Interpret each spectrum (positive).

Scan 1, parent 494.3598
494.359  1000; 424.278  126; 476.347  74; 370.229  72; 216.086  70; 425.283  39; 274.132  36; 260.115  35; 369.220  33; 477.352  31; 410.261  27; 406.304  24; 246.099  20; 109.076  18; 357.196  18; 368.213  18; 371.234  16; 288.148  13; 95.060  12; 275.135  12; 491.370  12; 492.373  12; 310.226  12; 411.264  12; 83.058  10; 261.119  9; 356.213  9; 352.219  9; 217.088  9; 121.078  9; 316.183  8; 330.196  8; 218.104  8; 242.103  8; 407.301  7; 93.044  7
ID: Neutral losses: H2O to 476.347. Low-mass fragments fit 109.076 C6H9N2+, 95.060 C5H7N2+, 93.044 C5H5N2+. No formula scored well. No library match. RT 7.0 min.

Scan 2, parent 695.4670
597.487  1000 [C39H65O4+ loss of H3PO4]; 598.491  388; 695.466  180 [C39H68O8P+ (precursor)]; 541.460  112 [C36H61O3+ loss of C3H7O5P]; 599.495  104; 523.449  97; 261.208  62; 337.263  52; 542.464  52; 524.455  41; 317.239  39; 161.113  33; 677.455  31; 154.990  31
ID: Best ion formula, uncertain: C39H68O8P+. Confidence 0.60. RT 7.0 min.

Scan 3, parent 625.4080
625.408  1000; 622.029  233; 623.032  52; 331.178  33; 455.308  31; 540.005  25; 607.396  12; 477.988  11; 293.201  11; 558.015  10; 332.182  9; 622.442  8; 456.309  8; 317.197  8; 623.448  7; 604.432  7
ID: Best ion formula, uncertain: C36H58NaO7+. Another ion of the same compound would help confirm this. RT 7.0 min.

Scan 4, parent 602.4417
572.431  1000 [C35H58NO5+ loss of CH2O]; 600.424  880; 585.417  727 [C36H57O6+ loss of NH3]; 415.315  410; 573.433  364; 602.439  289 [C36H60NO6+ (precursor)]; 549.391  284 [C36H53O4+ loss of 2 H2O + NH3]; 584.430  284 [C36H58NO5+ loss of H2O]; 567.403  284 [C36H55O5+ loss of H2O + NH3]; 586.416  268; 293.199  170; 416.318  126; 329.202  126; 599.411  116; 568.407  114; 550.396  110; 516.329  108; 307.218  93; 455.312  92; 125.073  91; 457.327  90; 303.221  89; 335.211  88; 111.055  86; 439.315  83; 554.419  82 [C35H56NO4+ loss of CH4O2]; 574.438  81; 397.304  78; 544.432  65; 587.425  55; 275.188  55; 531.387  54; 163.092  53; 488.335  51 [C29H46NO5+ loss of C7H14O]; 517.335  49; 430.325  49
ID: Best ion formula, uncertain: C36H60NO6+. Confidence 0.59. RT 7.0 min.

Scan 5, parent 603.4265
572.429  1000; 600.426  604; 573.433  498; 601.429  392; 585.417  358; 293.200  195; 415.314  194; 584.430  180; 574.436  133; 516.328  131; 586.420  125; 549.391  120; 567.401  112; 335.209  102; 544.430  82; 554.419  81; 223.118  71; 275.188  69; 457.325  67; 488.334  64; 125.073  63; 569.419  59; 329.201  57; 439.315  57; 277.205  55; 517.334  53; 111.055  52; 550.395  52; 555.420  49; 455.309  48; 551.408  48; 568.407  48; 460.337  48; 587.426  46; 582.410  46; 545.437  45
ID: Best ion formula, uncertain: C36H59O7+. Some main peaks are unassigned, so the spectrum may be mixed. RT 7.0 min.

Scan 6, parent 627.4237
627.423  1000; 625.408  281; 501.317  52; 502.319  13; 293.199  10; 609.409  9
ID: Best ion formula, uncertain: C36H60NaO7+. RT 7.0 min.

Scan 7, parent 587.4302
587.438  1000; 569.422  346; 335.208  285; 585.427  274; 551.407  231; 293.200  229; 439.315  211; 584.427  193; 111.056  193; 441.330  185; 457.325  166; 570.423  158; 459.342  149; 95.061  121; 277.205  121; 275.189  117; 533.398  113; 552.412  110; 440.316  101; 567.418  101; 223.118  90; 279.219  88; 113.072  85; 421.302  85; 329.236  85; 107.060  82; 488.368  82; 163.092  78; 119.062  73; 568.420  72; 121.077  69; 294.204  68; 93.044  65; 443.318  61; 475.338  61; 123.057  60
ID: Neutral losses: 2 H2O to 551.407, 3 H2O to 533.398. Low-mass fragments fit 107.060 C6H7N2+, 95.061 C5H7N2+, 93.044 C5H5N2+. No formula scored well. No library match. RT 7.0 min.

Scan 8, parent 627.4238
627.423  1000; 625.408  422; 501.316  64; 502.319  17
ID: Best ion formula, uncertain: C36H60NaO7+. RT 7.0 min.

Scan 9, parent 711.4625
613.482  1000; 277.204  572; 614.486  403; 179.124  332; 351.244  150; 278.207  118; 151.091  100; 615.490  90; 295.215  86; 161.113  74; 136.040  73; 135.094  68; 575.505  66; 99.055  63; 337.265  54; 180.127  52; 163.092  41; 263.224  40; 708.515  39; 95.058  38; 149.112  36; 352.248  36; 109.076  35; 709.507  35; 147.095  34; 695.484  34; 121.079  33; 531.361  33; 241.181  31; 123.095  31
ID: Neutral losses: H3PO4 to 613.482. Low-mass fragments fit 99.055 C4H7N2O+. No formula scored well. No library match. RT 7.1 min.

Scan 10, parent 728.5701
248.223  1000 [C13H30NO3+]; 530.491  264; 249.226  198; 300.278  197; 548.502  166 [C35H66NO3+ loss of C6H12O6]; 231.196  160 [C13H27O3+]; 396.340  128 [C28H44O+•]; 266.235  119; 531.494  110; 710.559  84 [C41H76NO8+ loss of H2O]; 532.505  81; 549.505  66; 366.329  46; 219.194  43 [C12H27O3+]; 711.561  39; 378.329  37; 397.344  35; 301.282  33; 232.200  32; 338.296  31
ID: Likely the lipid HexCer 35:2;O3 (C41H77NO9, [M+H]+). Confidence 0.76. RT 7.1 min.

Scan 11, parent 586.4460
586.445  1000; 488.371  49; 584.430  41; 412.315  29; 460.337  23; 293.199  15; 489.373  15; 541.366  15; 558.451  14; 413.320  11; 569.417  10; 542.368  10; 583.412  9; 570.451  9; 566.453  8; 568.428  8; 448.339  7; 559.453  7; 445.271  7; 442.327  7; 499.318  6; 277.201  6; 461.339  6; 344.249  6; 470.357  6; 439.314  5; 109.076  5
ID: Neutral losses: NH3 to 569.417, CO to 558.451. Low-mass fragments fit 109.076 C6H9N2+. No formula scored well. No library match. RT 7.1 min.

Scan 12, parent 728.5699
248.223  1000 [C13H30NO3+]; 635.466  338; 530.490  280; 249.226  218; 300.278  177; 548.501  169 [C35H66NO3+ loss of C6H12O6]; 231.195  153 [C13H27O3+]; 396.340  132 [C28H44O+•]; 549.504  101 [C39H65O+ loss of C2H13NO8]; 710.560  97 [C41H76NO8+ loss of H2O]; 532.504  96; 531.497  93 [C32H67O5+ loss of C9H11NO4]; 266.235  91; 293.201  66; 397.344  51; 147.094  51; 366.331  50; 301.280  44; 276.257  41; 378.329  41; 133.079  39; 232.201  38; 219.195  38; 725.519  36; 726.513  36; 711.556  34; 135.095  31
ID: Likely the lipid HexCer 35:2;O3 (C41H77NO9, [M+H]+). Confidence 0.76. RT 7.2 min.

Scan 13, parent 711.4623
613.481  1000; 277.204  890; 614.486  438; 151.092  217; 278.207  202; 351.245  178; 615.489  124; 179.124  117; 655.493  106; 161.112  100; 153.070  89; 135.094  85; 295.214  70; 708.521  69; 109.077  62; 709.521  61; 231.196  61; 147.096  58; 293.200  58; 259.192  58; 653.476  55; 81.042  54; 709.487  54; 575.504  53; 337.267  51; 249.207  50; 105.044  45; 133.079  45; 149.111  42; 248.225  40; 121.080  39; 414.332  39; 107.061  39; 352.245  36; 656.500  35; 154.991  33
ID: Neutral losses: H3PO4 to 613.481. Low-mass fragments fit 109.077 C6H9N2+. No formula scored well. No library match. RT 7.2 min.

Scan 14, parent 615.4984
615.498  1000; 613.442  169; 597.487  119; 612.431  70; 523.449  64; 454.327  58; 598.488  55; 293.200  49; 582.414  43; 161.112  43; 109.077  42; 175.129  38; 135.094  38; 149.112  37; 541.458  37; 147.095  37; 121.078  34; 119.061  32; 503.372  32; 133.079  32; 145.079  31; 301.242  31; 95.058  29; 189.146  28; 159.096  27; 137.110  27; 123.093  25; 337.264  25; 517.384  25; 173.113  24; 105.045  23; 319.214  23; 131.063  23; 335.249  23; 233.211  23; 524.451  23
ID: Neutral losses: H2O to 597.487. Low-mass fragments fit 109.077 C6H9N2+, 105.045 C6H5N2+. No formula scored well. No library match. RT 7.2 min.

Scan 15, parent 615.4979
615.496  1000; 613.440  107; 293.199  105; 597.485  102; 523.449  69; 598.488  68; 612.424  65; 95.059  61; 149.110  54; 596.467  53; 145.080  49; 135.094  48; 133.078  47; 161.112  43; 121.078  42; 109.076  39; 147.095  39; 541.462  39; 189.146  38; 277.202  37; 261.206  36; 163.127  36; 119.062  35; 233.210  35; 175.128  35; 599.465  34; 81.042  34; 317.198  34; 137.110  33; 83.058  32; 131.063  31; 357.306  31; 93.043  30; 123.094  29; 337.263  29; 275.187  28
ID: Neutral losses: H2O to 597.485. Low-mass fragments fit 109.076 C6H9N2+. No formula scored well. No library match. RT 7.3 min.

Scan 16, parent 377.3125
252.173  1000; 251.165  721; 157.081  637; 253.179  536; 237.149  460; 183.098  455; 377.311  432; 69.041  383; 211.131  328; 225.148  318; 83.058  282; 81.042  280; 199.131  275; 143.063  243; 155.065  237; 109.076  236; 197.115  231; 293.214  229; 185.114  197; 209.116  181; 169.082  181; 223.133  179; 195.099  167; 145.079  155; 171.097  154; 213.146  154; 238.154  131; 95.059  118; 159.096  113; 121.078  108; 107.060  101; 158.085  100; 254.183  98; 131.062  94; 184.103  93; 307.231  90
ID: Low-mass fragments fit 109.076 C6H9N2+, 107.060 C6H7N2+. No formula scored well. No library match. RT 7.3 min.

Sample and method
Sample origin: Ramariopsis kunzei
MS platform: impact HD
Extract: methanol
Material: mushroom fruiting body tissue
Setting: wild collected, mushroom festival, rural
Study: Mount Pisgah Mushrooms 2019 Samples
